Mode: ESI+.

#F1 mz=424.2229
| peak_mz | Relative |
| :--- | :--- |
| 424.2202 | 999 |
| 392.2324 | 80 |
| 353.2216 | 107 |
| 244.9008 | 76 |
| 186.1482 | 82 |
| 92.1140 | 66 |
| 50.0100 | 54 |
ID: Tentative composition C24H30N3O4+. Observed at 3506 s.

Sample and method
Source: Streptomyces coelicolor
Instrument: Diones UltiMate 3000
Preparation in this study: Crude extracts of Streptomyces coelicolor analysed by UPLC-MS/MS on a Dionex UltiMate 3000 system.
Title: Streptomyces data August 2019
Keywords: Streptomyces
